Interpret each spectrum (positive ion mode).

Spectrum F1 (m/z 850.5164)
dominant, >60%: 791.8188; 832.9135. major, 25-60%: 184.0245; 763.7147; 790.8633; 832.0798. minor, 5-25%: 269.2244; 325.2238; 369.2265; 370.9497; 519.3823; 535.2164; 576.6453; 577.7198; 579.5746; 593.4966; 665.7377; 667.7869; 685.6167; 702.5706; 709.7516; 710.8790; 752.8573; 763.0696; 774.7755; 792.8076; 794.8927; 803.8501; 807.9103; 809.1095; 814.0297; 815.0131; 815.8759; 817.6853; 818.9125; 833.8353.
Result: Best ion formula, uncertain: C46H77NO11P+. This scan alone may not settle the call. It comes off at 4030 s.

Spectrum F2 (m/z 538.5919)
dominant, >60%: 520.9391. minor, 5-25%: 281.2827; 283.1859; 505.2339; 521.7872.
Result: Best ion formula, uncertain: C36H76NO+. It comes off at 4071 s.

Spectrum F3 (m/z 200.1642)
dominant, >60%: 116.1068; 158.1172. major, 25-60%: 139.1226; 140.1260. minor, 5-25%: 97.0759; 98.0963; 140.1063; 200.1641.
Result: C11H22NO2+; most likely C11H21NO2 as [M+H]+. No structure assigned. It comes off at 4006 s.
Peaks: m/z 98.0963 C6H12N+; m/z 116.1068 C6H14NO+ (loss of C5H8O); m/z 140.1063 C8H14NO+ (loss of C3H8O); m/z 158.1172 C8H16NO2+ (loss of C3H6); m/z 200.1641 C11H22NO2+ precursor

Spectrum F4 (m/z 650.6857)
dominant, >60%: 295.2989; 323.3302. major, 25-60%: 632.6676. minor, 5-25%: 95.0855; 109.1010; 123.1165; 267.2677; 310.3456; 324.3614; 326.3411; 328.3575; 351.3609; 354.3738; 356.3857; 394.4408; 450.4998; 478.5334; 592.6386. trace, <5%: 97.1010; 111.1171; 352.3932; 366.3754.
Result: Small ions: 123.1165 C9H15+, 109.1010 C8H13+, 95.0855 C7H11+. It comes off at 4079 s.

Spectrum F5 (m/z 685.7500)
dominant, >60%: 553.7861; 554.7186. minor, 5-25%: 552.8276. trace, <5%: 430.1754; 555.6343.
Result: Likely inorganic or metal-containing ion. It comes off at 4078 s.

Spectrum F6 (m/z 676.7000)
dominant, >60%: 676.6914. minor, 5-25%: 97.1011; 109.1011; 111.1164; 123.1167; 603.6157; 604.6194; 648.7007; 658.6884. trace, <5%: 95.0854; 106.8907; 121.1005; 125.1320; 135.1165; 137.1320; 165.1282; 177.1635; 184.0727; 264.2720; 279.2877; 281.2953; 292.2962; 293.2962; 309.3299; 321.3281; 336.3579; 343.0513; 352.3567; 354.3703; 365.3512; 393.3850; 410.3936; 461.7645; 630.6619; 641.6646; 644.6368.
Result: Precursor loses H2O to 658.6884. Small ions: 137.1320 C10H17+, 135.1165 C10H15+, 125.1320 C9H17+, 123.1167 C9H15+, 121.1005 C9H13+, 111.1164 C8H15+, 109.1011 C8H13+, 97.1011 C7H13+, 95.0854 C7H11+. It comes off at 4055 s.

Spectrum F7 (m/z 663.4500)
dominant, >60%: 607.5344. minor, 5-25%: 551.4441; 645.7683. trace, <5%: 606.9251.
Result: Ion formula C42H64O4P+; adduct and structure open. This scan alone may not settle the call. Some main peaks are unassigned, so the spectrum may be mixed. It comes off at 4081 s.

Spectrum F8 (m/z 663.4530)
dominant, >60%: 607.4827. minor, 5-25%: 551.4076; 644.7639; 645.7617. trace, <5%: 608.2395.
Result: Ion formula C42H64O4P+; adduct and structure open. This scan alone may not settle the call. Some main peaks are unassigned, so the spectrum may be mixed. It comes off at 4015 s.

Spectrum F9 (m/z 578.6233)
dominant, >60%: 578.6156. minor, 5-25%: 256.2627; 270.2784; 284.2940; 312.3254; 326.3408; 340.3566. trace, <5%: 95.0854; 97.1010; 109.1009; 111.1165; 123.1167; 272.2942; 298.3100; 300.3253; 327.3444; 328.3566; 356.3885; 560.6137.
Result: Ranked ion formulas (unconfirmed): C39H80NO+ (94% of fragment height). Top candidate: [M+H]+ of C39H79NO. If C39H80NO+: fragments: 560.6137 C39H78N+, 356.3885 C23H50NO+, 340.3566 C22H46NO+, 328.3566 C21H46NO+, 326.3408 C21H44NO+, 312.3254 C20H42NO+, 300.3253 C19H42NO+, 298.3100 C19H40NO+, 284.2940 C18H38NO+, 272.2942 C17H38NO+, 270.2784 C17H36NO+, 256.2627 C16H34NO+, 123.1167 C9H15+, 111.1165 C8H15+, 109.1009 C8H13+, 97.1010 C7H13+, 95.0854 C7H11+. It comes off at 4039 s.

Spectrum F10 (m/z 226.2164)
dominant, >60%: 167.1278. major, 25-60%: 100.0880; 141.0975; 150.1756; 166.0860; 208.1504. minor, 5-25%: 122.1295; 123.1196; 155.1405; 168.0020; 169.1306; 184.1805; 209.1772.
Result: Best ion formula, uncertain: C14H28NO+. This scan alone may not settle the call. Some main peaks are unassigned, so the spectrum may be mixed. It comes off at 4039 s.

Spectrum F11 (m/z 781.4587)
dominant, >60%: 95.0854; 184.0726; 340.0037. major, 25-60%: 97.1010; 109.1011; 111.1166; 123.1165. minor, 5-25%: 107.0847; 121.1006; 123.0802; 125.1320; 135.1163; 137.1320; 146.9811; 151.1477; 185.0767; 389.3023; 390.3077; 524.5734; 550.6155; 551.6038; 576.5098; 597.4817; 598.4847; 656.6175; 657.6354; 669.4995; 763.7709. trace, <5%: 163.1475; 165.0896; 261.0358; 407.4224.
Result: Small ions: 151.1477 C11H19+, 137.1320 C10H17+, 135.1163 C10H15+, 125.1320 C9H17+, 123.1165 C9H15+, 121.1006 C9H13+, 111.1166 C8H15+, 109.1011 C8H13+, 107.0847 C8H11+, 97.1010 C7H13+, 95.0854 C7H11+. It comes off at 3997 s.

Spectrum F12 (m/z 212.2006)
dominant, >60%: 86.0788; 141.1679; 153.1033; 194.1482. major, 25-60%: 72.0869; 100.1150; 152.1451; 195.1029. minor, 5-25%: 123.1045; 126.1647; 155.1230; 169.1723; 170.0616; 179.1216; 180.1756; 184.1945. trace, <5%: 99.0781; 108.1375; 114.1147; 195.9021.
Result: Best ion formula, uncertain: C13H26NO+. Some main peaks are unassigned, so the spectrum may be mixed. It comes off at 4055 s.

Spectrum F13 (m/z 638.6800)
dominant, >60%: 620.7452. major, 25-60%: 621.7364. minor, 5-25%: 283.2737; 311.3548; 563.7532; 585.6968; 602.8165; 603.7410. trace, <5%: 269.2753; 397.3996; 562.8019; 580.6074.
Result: Best ion formula, uncertain: C42H88NO2+. Some main peaks are unassigned, so the spectrum may be mixed. It comes off at 4001 s.

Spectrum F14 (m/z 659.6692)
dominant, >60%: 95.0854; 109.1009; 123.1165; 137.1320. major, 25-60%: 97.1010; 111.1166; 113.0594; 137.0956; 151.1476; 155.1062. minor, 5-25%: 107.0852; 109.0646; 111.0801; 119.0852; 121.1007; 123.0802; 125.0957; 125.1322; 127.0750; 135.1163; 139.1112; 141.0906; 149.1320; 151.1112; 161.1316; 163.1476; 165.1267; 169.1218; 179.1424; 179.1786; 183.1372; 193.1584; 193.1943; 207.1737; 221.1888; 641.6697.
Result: Ranked ion formulas (unconfirmed): C45H87O2+ (100% of fragment height). If C45H87O2+: fragment formulas: 221.1888 C15H25O+, 207.1737 C14H23O+, 193.1943 C14H25+, 193.1584 C13H21O+, 183.1372 C11H19O2+, 179.1786 C13H23+, 179.1424 C12H19O+, 169.1218 C10H17O2+, 165.1267 C11H17O+, 163.1476 C12H19+, 161.1316 C12H17+, 155.1062 C9H15O2+, 151.1476 C11H19+, 151.1112 C10H15O+, 149.1320 C11H17+, 141.0906 C8H13O2+, 139.1112 C9H15O+, 137.1320 C10H17+, 137.0956 C9H13O+, 135.1163 C10H15+, 127.0750 C7H11O2+, 125.1322 C9H17+, 125.0957 C8H13O+, 123.1165 C9H15+, 123.0802 C8H11O+, 121.1007 C9H13+, 119.0852 C9H11+, 113.0594 C6H9O2+, 111.1166 C8H15+, 111.0801 C7H11O+, 109.1009 C8H13+, 109.0646 C7H9O+, 107.0852 C8H11+, 97.1010 C7H13+, 95.0854 C7H11+. It comes off at 4047 s.

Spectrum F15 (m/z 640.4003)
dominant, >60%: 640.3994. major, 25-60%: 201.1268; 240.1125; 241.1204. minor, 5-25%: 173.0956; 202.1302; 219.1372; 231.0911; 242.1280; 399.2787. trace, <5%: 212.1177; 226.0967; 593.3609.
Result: Tentatively CCCCCCCCCCCCc1ccc(Nc2ccc3ccccc3c2N=Nc2cc(C)c(N=Nc3ccccc3)cc2OC)cc1 or a related isomer (C42H49N5O, [M+H]+). Likely class: Naphthalenes. It comes off at 4048 s.
Structure candidates for C42H49N5O [M+H]+, most likely first: CCCCCCCCCCCCc1ccc(Nc2ccc3ccccc3c2N=Nc2cc(C)c(N=Nc3ccccc3)cc2OC)cc1 (30%); not listed (70%)
Peaks: m/z 173.0956 C12H13O+; m/z 201.1268 C14H17O+; m/z 212.1177 C13H14N3+; m/z 226.0967 C13H12N3O+; m/z 231.0911 C16H11N2+; m/z 240.1125 C14H14N3O+; m/z 241.1204 C14H15N3O+•; m/z 242.1280 C14H16N3O+; m/z 399.2787 C28H35N2+; m/z 593.3609 C41H45N4+ (loss of CH5NO); m/z 640.3994 C42H50N5O+ precursor

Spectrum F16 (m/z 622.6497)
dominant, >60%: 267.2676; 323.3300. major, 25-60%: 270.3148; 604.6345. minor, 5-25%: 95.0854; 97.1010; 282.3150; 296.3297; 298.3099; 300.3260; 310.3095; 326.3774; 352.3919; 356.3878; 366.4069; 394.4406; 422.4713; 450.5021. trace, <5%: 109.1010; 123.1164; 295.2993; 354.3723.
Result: C41H84NO2+; most likely C41H83NO2 as [M+H]+. No structure assigned. It comes off at 4010 s.
Peaks: m/z 95.0854 C7H11+; m/z 97.1010 C7H13+; m/z 109.1010 C8H13+; m/z 123.1164 C9H15+; m/z 267.2676 C18H35O+; m/z 270.3148 C18H40N+; m/z 282.3150 C19H40N+; m/z 295.2993 C20H39O+; m/z 296.3297 C20H42N+; m/z 298.3099 C19H40NO+; m/z 300.3260 C19H42NO+; m/z 310.3095 C20H40NO+; m/z 323.3300 C22H43O+; m/z 326.3774 C22H48N+; m/z 352.3919 C24H50N+; m/z 354.3723 C23H48NO+; m/z 356.3878 C23H50NO+; m/z 366.4069 C25H52N+; m/z 394.4406 C27H56N+; m/z 422.4713 C29H60N+; m/z 450.5021 C31H64N+; m/z 604.6345 C41H82NO+ (loss of H2O)

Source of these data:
Species: Homo sapiens
Acquired on: LTQ Orbitrap Velos
Preparation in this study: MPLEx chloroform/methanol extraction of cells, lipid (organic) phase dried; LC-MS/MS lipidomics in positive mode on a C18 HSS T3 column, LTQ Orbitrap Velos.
Run details: time: 0 h; method: lipidomics LC-MS/MS, HSST3 column, positive mode; material: primary lung fibroblasts; treatment: icMERS-CoV infection
Data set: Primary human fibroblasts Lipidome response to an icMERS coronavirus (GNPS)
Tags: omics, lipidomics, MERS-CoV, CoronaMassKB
